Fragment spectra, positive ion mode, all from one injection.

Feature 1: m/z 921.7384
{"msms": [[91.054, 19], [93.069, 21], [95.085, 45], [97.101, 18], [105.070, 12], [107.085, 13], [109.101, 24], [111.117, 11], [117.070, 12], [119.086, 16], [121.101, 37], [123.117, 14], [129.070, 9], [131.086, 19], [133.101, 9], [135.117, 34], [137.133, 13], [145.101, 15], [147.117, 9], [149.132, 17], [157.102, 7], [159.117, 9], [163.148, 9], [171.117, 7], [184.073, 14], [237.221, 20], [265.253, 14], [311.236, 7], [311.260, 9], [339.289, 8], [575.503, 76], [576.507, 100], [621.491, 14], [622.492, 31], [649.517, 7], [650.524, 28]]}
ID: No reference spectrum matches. No formula scored well. By mass alone: 171.117 C13H15+, 163.148 C12H19+, 159.117 C12H15+, 157.102 C12H13+, 149.132 C11H17+, 147.117 C11H15+, 145.101 C11H13+, 137.133 C10H17+, 135.117 C10H15+, 133.101 C10H13+, 131.086 C10H11+, 129.070 C10H9+, 123.117 C9H15+, 121.101 C9H13+, 119.086 C9H11+, 117.070 C9H9+, 111.117 C8H15+, 109.101 C8H13+, 107.085 C8H11+, 105.070 C8H9+, 97.101 C7H13+, 95.085 C7H11+, 93.069 C7H9+, 91.054 C7H7+. Retention 4161 s.

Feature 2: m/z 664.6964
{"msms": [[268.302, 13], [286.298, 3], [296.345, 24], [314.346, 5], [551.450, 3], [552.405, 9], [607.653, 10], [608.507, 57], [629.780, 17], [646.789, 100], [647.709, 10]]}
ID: Composition C44H90NO2+; not identified further. A better scan would help confirm this. Some main peaks are unassigned, so the spectrum may be mixed. Retention 4102 s.

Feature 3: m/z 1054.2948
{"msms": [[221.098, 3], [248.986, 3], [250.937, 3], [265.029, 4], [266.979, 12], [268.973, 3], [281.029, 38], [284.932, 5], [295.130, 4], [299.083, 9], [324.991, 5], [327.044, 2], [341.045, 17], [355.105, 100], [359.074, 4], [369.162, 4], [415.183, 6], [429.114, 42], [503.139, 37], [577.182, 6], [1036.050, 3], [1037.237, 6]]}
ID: Likely siloxane background ion. A better scan would help confirm this. Retention 4097 s.

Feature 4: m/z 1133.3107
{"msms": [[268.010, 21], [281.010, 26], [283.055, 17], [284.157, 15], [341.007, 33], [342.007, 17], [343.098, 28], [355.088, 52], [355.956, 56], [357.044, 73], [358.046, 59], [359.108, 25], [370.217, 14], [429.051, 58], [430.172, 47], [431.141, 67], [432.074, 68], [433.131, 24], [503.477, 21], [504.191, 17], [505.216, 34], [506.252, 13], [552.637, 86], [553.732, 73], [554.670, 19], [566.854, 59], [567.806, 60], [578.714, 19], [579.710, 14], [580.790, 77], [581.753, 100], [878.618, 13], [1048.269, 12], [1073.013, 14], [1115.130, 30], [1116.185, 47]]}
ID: Likely siloxane background ion. A better scan would help confirm this. Retention 4144 s.

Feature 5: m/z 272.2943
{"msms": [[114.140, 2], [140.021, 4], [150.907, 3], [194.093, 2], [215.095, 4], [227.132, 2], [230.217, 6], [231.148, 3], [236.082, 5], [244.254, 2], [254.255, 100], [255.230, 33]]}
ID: Best ion formula, uncertain: C17H38NO+. A better scan would help confirm this. Some main peaks are unassigned, so the spectrum may be mixed. Retention 4126 s.

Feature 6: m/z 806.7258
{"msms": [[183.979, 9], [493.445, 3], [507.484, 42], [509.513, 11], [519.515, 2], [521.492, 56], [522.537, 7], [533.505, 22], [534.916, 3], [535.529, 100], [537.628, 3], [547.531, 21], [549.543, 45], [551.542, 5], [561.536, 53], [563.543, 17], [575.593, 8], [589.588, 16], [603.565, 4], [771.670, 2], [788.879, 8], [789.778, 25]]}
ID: Best ion formula, uncertain: C50H96NO6+. A better scan would help confirm this. Retention 4153 s.

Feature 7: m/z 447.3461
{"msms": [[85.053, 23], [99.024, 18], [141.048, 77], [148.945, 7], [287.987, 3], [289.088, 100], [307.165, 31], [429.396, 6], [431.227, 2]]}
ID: Composition C28H47O4+; not identified further. A better scan would help confirm this. Some main peaks are unassigned, so the spectrum may be mixed. Retention 4129 s.

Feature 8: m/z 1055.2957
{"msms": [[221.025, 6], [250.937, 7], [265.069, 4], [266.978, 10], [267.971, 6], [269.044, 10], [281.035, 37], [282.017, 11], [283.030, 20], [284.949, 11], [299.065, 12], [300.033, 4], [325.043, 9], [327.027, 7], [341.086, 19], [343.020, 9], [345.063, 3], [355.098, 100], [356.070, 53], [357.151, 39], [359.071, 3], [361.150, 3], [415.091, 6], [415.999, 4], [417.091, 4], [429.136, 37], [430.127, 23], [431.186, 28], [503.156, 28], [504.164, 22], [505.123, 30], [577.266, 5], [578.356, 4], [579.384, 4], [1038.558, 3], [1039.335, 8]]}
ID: Likely siloxane background ion. A better scan would help confirm this. Retention 4096 s.

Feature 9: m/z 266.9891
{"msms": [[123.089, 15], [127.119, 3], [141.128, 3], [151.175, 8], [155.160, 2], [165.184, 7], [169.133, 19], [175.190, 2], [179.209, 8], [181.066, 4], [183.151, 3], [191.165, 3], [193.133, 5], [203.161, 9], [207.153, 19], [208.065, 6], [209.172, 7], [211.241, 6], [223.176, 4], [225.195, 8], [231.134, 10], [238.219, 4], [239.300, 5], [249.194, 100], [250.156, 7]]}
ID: Likely inorganic or metal-containing ion. A better scan would help confirm this. Retention 4134 s.

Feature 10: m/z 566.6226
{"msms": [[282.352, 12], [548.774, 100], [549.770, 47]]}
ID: Composition C38H80NO+; not identified further. A better scan would help confirm this. Retention 4143 s.

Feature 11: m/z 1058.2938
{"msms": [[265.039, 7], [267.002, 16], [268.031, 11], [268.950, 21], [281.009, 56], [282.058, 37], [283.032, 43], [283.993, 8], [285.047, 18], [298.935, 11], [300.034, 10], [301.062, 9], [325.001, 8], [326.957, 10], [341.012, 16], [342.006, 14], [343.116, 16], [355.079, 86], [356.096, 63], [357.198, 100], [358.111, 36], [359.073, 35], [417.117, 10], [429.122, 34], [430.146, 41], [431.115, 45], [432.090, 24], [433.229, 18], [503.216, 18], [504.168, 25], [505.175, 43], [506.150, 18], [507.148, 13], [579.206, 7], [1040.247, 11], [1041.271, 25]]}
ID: Likely siloxane background ion. A better scan would help confirm this. Retention 4098 s.

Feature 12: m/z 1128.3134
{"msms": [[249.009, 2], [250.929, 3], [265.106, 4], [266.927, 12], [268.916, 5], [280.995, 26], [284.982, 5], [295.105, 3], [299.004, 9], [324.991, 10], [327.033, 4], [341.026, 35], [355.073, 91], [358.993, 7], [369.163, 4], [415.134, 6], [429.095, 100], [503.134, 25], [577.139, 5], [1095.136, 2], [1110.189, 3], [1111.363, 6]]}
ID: Likely siloxane background ion. A better scan would help confirm this. Retention 4136 s.

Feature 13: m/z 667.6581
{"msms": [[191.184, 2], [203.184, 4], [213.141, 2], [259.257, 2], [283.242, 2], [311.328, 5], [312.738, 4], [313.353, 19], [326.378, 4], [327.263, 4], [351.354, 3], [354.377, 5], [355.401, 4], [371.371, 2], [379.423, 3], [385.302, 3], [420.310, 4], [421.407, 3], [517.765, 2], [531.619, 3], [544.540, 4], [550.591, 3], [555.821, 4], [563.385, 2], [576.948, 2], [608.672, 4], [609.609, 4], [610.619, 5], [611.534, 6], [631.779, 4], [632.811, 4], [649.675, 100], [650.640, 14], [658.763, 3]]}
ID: Best ion formula, uncertain: C43H87O4+. A better scan would help confirm this. Some main peaks are unassigned, so the spectrum may be mixed. Retention 4161 s.

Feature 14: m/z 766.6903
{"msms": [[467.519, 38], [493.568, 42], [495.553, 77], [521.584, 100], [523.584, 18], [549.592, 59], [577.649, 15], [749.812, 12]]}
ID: Composition C47H92NO6+; not identified further. A better scan would help confirm this. Retention 4119 s.

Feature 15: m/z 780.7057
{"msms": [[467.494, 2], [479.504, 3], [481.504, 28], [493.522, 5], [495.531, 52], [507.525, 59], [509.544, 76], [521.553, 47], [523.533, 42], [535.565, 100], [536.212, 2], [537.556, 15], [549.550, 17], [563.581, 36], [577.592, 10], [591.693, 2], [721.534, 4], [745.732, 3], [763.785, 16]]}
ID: Composition C48H94NO6+; not identified further. A better scan would help confirm this. Retention 4149 s.

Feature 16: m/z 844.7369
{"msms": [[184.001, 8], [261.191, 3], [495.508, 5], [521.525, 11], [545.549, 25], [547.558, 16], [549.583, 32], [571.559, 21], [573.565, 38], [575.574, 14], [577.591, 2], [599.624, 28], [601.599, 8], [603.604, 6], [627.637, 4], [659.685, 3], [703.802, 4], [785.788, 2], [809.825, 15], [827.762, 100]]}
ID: Best ion formula, uncertain: C53H98NO6+. Retention 4152 s.

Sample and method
Sample origin: Homo sapiens
Mass spectrometer: LTQ Orbitrap Velos
Study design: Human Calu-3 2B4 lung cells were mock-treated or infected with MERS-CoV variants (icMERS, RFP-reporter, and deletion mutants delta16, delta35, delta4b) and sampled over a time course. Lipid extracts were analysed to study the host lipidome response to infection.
Method: lipidomics, positive mode
Treatment: MERS-CoV delta4b mutant infection
Time: 0 hours
Material: Calu-3 2B4 cells
Data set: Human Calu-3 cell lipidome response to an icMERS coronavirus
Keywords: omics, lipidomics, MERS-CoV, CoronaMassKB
